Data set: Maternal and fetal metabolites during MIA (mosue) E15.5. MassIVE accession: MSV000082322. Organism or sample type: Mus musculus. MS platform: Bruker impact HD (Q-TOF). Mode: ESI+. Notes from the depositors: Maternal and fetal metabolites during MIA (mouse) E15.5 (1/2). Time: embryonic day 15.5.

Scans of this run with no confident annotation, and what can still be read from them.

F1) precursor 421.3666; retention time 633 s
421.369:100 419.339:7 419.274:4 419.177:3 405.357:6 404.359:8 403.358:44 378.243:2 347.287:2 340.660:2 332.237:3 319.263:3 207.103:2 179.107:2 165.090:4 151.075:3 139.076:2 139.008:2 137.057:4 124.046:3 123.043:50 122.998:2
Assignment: Likely formula C27H48O3 ([M+H]+, ion C27H49O3+).
Peaks:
123.043 C7H7O2+
151.075 C9H11O2+
165.090 C10H13O2+
319.263 C21H35O2+ loss of C6H14O
403.358 C27H47O2+ loss of H2O
421.369 C27H49O3+ (precursor)

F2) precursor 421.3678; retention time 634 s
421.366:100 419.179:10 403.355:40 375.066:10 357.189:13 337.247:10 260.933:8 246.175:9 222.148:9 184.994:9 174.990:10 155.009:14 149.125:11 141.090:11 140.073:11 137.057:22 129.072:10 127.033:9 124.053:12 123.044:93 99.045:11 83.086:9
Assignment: Likely formula C27H48O3 ([M+H]+, ion C27H49O3+).

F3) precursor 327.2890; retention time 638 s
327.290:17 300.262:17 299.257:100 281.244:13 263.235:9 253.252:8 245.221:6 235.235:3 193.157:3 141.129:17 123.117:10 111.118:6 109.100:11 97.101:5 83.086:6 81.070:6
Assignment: Ion formula probably C20H39O3+. This ion alone may not settle the call.
Peaks:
81.070 C6H9+
83.086 C6H11+
97.101 C7H13+
123.117 C9H15+
253.252 C17H33O+ loss of C3H6O2
299.257 C18H35O3+ loss of C2H4
327.290 C20H39O3+ (precursor)

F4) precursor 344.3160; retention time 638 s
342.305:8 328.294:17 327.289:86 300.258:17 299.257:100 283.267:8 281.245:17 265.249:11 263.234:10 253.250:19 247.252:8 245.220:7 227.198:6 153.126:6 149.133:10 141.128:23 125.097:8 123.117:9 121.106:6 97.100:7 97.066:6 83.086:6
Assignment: Ion formula C20H42NO3+; adduct and structure open. This scan alone may not settle the call.
Peaks:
83.086 C6H11+
123.117 C9H15+
299.257 C18H35O3+ loss of C2H7N
327.289 C20H39O3+ loss of NH3

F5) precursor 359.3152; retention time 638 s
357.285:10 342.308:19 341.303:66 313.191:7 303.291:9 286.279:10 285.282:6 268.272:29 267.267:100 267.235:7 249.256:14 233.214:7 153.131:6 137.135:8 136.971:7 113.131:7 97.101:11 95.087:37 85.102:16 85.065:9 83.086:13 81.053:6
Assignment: Likely the lipid MG 18:0 (C21H42O4, [M+H]+). This scan alone may not settle the call.
Peaks:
83.086 C6H11+
85.065 C5H9O+
85.102 C6H13+
97.101 C7H13+
267.267 C18H35O+ loss of C3H8O3
341.303 C21H41O3+ loss of H2O

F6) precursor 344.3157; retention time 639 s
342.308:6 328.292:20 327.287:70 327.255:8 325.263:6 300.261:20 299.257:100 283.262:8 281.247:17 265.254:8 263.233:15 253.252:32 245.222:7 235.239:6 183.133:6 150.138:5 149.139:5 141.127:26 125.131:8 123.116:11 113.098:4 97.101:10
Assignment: Ion formula C20H42NO3+; adduct and structure open. This scan alone may not settle the call.
Peaks:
97.101 C7H13+
123.116 C9H15+
141.127 C9H17O+
253.252 C17H33O+ loss of C3H9NO2
281.247 C18H33O2+ loss of C2H9NO
283.262 C18H35O2+ loss of C2H7NO
299.257 C18H35O3+ loss of C2H7N

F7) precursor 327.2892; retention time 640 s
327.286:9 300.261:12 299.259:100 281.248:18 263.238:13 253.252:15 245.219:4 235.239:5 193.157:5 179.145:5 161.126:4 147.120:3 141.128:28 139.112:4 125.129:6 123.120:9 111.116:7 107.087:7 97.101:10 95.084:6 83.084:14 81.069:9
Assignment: Ion formula C20H39O3+; adduct and structure open. This ion alone may not settle the call.

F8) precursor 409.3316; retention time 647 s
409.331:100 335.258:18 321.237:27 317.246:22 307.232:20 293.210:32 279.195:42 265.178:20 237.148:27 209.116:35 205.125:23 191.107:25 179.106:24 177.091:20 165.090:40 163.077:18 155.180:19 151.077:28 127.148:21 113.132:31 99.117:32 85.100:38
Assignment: Small ions: 127.148 C9H19+, 113.132 C8H17+, 99.117 C7H15+.

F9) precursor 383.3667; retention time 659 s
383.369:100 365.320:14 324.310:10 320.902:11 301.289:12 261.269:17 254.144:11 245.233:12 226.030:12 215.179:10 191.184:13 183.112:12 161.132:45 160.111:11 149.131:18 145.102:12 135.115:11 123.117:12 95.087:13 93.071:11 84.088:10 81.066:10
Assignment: Ion formula probably C28H47+.

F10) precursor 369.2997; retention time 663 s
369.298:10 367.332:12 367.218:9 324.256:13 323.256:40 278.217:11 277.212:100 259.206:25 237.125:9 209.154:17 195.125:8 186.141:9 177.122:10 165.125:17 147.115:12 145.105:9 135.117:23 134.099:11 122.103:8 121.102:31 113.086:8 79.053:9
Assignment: Likely formula C22H40O4 ([M+H]+, ion C22H41O4+). Some main peaks are unassigned, so the spectrum may be mixed.

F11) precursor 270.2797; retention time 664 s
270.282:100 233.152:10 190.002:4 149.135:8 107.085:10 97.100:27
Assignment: Small ions: 97.100 C7H13+.

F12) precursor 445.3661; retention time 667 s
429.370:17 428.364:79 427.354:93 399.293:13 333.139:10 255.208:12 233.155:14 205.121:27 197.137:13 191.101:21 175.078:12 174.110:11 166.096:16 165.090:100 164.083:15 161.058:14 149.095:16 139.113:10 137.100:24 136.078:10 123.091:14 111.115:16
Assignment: Ion formula C29H49O3+; adduct and structure open. This scan alone may not settle the call.

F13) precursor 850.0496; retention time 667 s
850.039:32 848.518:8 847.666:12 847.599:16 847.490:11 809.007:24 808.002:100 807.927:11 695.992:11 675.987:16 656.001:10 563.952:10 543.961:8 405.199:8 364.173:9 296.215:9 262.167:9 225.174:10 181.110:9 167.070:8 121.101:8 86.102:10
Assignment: Losses from the precursor: C3H6 to 808.002. Small ions: 121.101 C9H13+.

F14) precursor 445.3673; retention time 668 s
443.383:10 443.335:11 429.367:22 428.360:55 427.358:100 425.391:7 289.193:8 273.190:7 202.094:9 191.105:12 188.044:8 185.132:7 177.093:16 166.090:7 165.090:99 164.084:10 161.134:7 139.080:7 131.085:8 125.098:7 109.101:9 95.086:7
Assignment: Likely formula C29H48O3 ([M+H]+, ion C29H49O3+).

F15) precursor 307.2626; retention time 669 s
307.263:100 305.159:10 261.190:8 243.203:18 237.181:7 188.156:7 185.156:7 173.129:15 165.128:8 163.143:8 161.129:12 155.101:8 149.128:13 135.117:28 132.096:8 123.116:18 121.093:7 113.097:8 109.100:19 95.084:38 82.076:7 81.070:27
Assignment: Ion formula C20H35O2+; adduct and structure open.
